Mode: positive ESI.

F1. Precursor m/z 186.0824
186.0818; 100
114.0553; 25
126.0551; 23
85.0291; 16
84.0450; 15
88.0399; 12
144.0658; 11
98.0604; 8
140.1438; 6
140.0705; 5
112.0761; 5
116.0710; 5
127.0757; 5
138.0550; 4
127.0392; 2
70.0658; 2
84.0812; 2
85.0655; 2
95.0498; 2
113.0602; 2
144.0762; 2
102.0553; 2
Fragments with one fitting formula: 112.0761 C6H10NO+. Observed at 5.9 min.

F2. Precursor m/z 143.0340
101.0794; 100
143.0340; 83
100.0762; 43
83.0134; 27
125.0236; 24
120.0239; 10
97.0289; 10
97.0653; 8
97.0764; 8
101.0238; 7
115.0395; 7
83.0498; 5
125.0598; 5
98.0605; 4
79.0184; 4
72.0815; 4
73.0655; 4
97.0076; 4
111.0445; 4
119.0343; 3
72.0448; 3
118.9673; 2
Likely formula C6H6O4 ([M+H]+, ion C6H7O4+). Observed at 5.9 min.

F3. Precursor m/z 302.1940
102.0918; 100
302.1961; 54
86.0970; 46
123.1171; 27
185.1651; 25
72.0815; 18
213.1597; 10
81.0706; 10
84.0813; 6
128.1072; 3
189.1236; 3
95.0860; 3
Likely formula C15H27NO5 ([M+H]+, ion C15H28NO5+). Estimated probability 0.70. Observed at 5.9 min.
Peak assignments: 72.0815: C4H10N+; 81.0706: C6H9+; 84.0813: C5H10N+; 86.0970: C5H12N+; 102.0918: C5H12NO+; 123.1171: C9H15+; 302.1961: precursor
Chance of each structure for C15H27NO5 [M+H]+: CC1(C)CC(OC(=O)CCC(=O)O)CC(C)(C)N1CCO (18%); CCON1C(C)(C)CC(OC(=O)CCC(=O)O)CC1(C)C (5%); none of these (77%)

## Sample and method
Source given for the study: Streptomyces
Acquired on: Q Exactive
Study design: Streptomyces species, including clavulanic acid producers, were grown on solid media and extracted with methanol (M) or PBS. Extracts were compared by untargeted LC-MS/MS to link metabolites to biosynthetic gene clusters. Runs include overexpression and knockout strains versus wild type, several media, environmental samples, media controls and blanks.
Extract: methanol
Genotype: wild type
Project: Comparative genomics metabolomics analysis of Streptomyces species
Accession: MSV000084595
